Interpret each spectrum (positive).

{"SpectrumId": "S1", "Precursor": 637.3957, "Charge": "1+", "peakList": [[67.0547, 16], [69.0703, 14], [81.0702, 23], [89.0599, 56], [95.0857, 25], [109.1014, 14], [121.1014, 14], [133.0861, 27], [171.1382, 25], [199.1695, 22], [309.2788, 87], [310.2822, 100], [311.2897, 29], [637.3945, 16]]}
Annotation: Fragments with one fitting formula: 171.1382 C10H19O2+, 121.1014 C9H13+, 109.1014 C8H13+, 95.0857 C7H11+, 89.0599 C4H9O2+, 81.0702 C6H9+, 69.0703 C5H9+, 67.0547 C5H7+. Eluted at 8.3 min.

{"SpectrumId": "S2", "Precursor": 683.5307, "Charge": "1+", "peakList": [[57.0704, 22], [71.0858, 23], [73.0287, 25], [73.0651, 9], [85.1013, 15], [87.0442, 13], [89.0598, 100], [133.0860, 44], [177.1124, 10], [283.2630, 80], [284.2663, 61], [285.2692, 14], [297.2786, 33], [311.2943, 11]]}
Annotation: Ion formula probably C36H75O11+. Eluted at 8.5 min.
Peak assignments: 311.2943 C20H39O2+; 297.2786 C19H37O2+; 283.2630 C18H35O2+; 89.0598 C4H9O2+; 87.0442 C4H7O2+; 85.1013 C6H13+; 73.0651 C4H9O+; 73.0287 C3H5O2+; 71.0858 C5H11+; 57.0704 C4H9+
Chance of each structure for C36H74O11 [M+H]+: 45% CCCCCCCCCCCCCCCCOCCOCCOCCOCCOCCOCCOCCOCCOCCOCCO; 55% other

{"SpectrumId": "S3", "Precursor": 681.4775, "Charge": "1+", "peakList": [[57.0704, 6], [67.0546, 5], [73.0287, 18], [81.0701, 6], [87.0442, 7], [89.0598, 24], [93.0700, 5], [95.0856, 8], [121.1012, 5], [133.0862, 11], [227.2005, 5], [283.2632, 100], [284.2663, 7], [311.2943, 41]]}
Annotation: Fragments with one fitting formula: 95.0856 C7H11+, 93.0700 C7H9+, 89.0598 C4H9O2+, 87.0442 C4H7O2+, 81.0701 C6H9+, 73.0287 C3H5O2+, 57.0704 C4H9+. Tentative formulas, best first: C35H69O12+ (93% of fragment height). Eluted at 8.6 min.

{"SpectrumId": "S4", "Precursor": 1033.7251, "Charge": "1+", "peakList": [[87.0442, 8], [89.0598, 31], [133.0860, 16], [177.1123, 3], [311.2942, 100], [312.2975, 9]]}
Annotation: Fragments with one fitting formula: 89.0598 C4H9O2+, 87.0442 C4H7O2+. Eluted at 8.6 min.

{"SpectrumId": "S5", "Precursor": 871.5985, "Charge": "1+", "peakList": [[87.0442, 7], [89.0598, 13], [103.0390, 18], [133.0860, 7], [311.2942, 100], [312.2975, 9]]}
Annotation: Tentatively CCCCCCCCCCCCCCCCCC(=O)OCCOCCOCCOCCOCCOCCOCCOCCOCCOCCOCCOCCOCC(=O)O or a related isomer (C44H86O16, [M+H]+). Eluted at 8.6 min.
Peak assignments: 311.2942 C20H39O2+; 103.0390 C4H7O3+; 89.0598 C4H9O2+; 87.0442 C4H7O2+
Chance of each structure for C44H86O16 [M+H]+: 52% CCCCCCCCCCCCCCCCCC(=O)OCCOCCOCCOCCOCCOCCOCCOCCOCCOCCOCCOCCOCC(=O)O; 48% other

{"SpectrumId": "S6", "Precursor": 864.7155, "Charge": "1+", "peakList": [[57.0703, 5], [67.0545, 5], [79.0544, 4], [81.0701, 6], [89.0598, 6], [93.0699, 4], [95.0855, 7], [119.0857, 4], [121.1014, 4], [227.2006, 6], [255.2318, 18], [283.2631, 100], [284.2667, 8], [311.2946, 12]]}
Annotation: Fragments with one fitting formula: 95.0855 C7H11+, 89.0598 C4H9O2+, 81.0701 C6H9+. Eluted at 8.9 min.

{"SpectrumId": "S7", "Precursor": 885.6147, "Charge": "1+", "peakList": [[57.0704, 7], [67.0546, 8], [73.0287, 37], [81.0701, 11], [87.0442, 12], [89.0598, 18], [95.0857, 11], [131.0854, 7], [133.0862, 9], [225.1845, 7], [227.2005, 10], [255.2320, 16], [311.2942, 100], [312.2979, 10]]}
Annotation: Fragments with one fitting formula: 95.0857 C7H11+, 89.0598 C4H9O2+, 87.0442 C4H7O2+, 81.0701 C6H9+, 73.0287 C3H5O2+, 67.0546 C5H7+, 57.0704 C4H9+. Eluted at 9.0 min.

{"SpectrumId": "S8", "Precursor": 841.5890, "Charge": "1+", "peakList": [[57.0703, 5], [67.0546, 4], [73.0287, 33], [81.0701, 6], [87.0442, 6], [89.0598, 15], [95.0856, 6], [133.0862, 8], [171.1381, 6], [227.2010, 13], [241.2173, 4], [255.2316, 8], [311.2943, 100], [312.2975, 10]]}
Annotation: Fragments with one fitting formula: 171.1381 C10H19O2+, 95.0856 C7H11+, 89.0598 C4H9O2+, 87.0442 C4H7O2+, 81.0701 C6H9+, 73.0287 C3H5O2+. Eluted at 9.0 min.

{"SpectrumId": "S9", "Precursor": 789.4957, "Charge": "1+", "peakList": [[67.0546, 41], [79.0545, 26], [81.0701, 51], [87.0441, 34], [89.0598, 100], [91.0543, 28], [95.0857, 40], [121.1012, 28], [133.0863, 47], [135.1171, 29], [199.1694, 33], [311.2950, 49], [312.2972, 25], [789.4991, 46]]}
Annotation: Fragments with one fitting formula: 135.1171 C10H15+, 121.1012 C9H13+, 95.0857 C7H11+, 91.0543 C7H7+, 89.0598 C4H9O2+, 87.0441 C4H7O2+, 81.0701 C6H9+, 79.0545 C6H7+, 67.0546 C5H7+. Eluted at 9.0 min.

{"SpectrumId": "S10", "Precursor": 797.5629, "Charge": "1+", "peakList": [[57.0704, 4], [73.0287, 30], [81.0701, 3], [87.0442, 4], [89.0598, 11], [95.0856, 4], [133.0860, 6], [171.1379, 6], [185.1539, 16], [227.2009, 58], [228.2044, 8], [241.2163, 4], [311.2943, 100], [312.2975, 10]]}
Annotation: Fragments with one fitting formula: 171.1379 C10H19O2+, 89.0598 C4H9O2+, 73.0287 C3H5O2+. Eluted at 9.0 min.

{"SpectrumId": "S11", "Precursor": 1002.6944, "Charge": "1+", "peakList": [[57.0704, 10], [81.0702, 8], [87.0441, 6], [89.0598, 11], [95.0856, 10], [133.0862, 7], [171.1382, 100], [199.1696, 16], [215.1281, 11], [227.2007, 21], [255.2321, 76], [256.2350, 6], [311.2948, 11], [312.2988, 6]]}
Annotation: Fragments with one fitting formula: 171.1382 C10H19O2+, 95.0856 C7H11+, 89.0598 C4H9O2+, 87.0441 C4H7O2+, 81.0702 C6H9+, 57.0704 C4H9+. Eluted at 9.0 min.

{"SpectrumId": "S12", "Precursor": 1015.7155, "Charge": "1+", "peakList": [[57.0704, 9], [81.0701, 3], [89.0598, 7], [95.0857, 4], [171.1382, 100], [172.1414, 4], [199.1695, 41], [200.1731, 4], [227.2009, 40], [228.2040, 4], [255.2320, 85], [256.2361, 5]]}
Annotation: Fragments with one fitting formula: 171.1382 C10H19O2+, 89.0598 C4H9O2+, 57.0704 C4H9+. Eluted at 9.1 min.

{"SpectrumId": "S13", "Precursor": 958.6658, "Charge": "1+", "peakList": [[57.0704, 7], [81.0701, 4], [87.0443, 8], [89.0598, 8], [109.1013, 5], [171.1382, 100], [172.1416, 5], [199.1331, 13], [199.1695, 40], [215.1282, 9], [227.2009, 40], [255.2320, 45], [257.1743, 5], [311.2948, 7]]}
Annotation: Fragments with one fitting formula: 171.1382 C10H19O2+, 89.0598 C4H9O2+, 87.0443 C4H7O2+, 57.0704 C4H9+. Eluted at 9.1 min.

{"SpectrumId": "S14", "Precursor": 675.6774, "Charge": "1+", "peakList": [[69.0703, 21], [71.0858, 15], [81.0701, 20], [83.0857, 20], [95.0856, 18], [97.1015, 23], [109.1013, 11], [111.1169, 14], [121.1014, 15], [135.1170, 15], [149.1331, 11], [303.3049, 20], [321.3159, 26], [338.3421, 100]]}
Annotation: Possibly a dimer of the ion at 338.3421. Fragments with one fitting formula: 149.1331 C11H17+, 135.1170 C10H15+, 121.1014 C9H13+, 111.1169 C8H15+, 109.1013 C8H13+, 97.1015 C7H13+, 95.0856 C7H11+, 83.0857 C6H11+, 81.0701 C6H9+, 71.0858 C5H11+, 69.0703 C5H9+. Tentative formulas, best first: C44H87N2O2+ (92% of fragment height). Eluted at 9.1 min.

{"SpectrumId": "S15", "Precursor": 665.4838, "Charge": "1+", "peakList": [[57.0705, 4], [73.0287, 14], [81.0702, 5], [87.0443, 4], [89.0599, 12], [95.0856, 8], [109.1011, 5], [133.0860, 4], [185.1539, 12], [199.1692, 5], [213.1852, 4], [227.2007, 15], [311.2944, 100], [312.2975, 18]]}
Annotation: Tentative formulas, best first: C35H69O11+ (89% of fragment height). The first would be C35H68O11 as [M+H]+. Under C35H69O11+: main product ions: 311.2944 C20H39O2+, 227.2007 C14H27O2+, 199.1692 C12H23O2+, 185.1539 C11H21O2+, 109.1011 C8H13+, 95.0856 C7H11+, 89.0599 C4H9O2+, 87.0443 C4H7O2+, 81.0702 C6H9+, 73.0287 C3H5O2+, 57.0705 C4H9+. Eluted at 9.1 min.

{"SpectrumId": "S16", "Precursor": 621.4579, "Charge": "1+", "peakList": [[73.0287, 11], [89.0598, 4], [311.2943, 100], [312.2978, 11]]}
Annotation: Tentative formulas, best first: C33H65O10+ (89% of fragment height). The first would be C33H64O10 as [M+H]+. Under C33H65O10+: fragments: 311.2943 C20H39O2+, 89.0598 C4H9O2+, 73.0287 C3H5O2+. Eluted at 9.1 min.

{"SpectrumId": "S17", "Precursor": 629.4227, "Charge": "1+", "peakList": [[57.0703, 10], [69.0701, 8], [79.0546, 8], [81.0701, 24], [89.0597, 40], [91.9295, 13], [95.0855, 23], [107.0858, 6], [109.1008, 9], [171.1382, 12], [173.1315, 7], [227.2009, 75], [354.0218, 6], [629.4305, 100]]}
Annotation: Fragments with one fitting formula: 171.1382 C10H19O2+, 109.1008 C8H13+, 107.0858 C8H11+, 95.0855 C7H11+, 89.0597 C4H9O2+, 81.0701 C6H9+, 79.0546 C6H7+, 69.0701 C5H9+, 57.0703 C4H9+. Eluted at 9.1 min.

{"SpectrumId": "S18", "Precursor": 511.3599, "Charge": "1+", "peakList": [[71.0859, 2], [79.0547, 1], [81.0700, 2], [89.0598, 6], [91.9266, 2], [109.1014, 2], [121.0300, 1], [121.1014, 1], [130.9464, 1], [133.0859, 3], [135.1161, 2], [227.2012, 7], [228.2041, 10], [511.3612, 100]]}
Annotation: Fragments with one fitting formula: 121.1014 C9H13+, 109.1014 C8H13+, 89.0598 C4H9O2+, 81.0700 C6H9+, 79.0547 C6H7+, 71.0859 C5H11+. Eluted at 9.2 min.

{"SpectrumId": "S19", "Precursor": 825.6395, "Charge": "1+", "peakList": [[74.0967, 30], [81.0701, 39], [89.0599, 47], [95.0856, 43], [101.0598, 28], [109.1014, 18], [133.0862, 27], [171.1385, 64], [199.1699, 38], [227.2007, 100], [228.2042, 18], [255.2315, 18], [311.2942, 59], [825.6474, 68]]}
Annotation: Fragments with one fitting formula: 171.1385 C10H19O2+, 109.1014 C8H13+, 101.0598 C5H9O2+, 95.0856 C7H11+, 89.0599 C4H9O2+, 81.0701 C6H9+, 74.0967 C4H12N+. Eluted at 9.2 min.

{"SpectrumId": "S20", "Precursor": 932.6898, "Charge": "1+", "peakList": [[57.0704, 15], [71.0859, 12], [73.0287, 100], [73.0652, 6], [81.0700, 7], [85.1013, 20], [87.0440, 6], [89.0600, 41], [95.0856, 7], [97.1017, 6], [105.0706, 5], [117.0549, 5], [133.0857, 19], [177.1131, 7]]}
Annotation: Fragments with one fitting formula: 117.0549 C5H9O3+, 97.1017 C7H13+, 95.0856 C7H11+, 89.0600 C4H9O2+, 87.0440 C4H7O2+, 85.1013 C6H13+, 81.0700 C6H9+, 73.0652 C4H9O+, 73.0287 C3H5O2+, 71.0859 C5H11+, 57.0704 C4H9+. Eluted at 9.3 min.

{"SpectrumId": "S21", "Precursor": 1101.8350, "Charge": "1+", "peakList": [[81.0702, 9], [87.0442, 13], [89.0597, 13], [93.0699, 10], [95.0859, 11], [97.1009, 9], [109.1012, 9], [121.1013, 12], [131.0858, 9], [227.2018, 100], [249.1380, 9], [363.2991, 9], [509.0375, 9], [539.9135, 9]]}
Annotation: Fragments with one fitting formula: 121.1013 C9H13+, 109.1012 C8H13+, 97.1009 C7H13+, 95.0859 C7H11+, 93.0699 C7H9+, 89.0597 C4H9O2+, 87.0442 C4H7O2+, 81.0702 C6H9+. Eluted at 9.3 min.

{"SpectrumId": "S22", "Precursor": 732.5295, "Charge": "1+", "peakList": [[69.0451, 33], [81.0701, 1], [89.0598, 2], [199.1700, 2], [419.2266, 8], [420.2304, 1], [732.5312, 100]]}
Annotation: Fragments with one fitting formula: 89.0598 C4H9O2+, 69.0451 C3H5N2+. Eluted at 9.3 min.

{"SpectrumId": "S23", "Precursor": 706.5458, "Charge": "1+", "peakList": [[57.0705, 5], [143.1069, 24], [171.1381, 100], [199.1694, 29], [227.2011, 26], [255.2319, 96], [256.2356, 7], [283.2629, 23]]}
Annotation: Ion formula probably C38H76NO10+. Another ion of the same compound would help confirm this. Eluted at 9.4 min.
Peak assignments: 283.2629 C18H35O2+; 255.2319 C16H31O2+; 227.2011 C14H27O2+; 199.1694 C12H23O2+; 171.1381 C10H19O2+; 143.1069 C8H15O2+; 57.0705 C4H9+

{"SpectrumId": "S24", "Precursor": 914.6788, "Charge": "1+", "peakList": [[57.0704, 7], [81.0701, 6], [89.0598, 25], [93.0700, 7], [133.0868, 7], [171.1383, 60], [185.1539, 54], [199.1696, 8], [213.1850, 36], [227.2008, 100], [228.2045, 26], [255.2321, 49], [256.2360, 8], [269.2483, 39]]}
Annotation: Fragments with one fitting formula: 171.1383 C10H19O2+, 93.0700 C7H9+, 89.0598 C4H9O2+, 81.0701 C6H9+, 57.0704 C4H9+. Eluted at 9.4 min.

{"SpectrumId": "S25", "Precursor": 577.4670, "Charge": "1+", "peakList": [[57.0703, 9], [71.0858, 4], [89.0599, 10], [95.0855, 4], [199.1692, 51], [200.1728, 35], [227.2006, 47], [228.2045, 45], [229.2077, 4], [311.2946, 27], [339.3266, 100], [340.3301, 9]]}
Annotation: C32H65O8+; most likely C32H64O8 as [M+H]+. No structure assigned. Eluted at 9.4 min.
Peak assignments: 339.3266 C22H43O2+; 311.2946 C20H39O2+; 227.2006 C14H27O2+; 199.1692 C12H23O2+; 71.0858 C5H11+; 57.0703 C4H9+
Chance of each structure for C32H64O8 [M+H]+: 30% CCCCCCCCCCCC(=O)OCCOCCOCCOCCOCCOCCOCCCCCCCC; 20% CCCCCCCCCCOCCOCCOCCOCCOCCOCCOC(=O)CCCCCCCCC; 50% other

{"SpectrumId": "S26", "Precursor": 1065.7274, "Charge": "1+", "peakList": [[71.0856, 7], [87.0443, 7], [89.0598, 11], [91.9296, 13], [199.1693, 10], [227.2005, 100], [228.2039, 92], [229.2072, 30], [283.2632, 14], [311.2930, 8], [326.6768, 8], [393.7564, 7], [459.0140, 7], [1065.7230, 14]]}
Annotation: Ion formula probably C54H106NaO18+. Another ion of the same compound would help confirm this. Eluted at 9.4 min.

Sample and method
Mass spectrometer: Q Exactive
Study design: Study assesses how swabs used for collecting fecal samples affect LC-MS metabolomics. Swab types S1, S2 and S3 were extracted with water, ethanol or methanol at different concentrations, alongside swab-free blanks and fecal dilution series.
Run type: blank
Method: C18 RP-UHPLC Q Exactive positive
Dataset: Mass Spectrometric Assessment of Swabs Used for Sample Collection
Keywords: Swab, metabolomics, GNPS, feces
MassIVE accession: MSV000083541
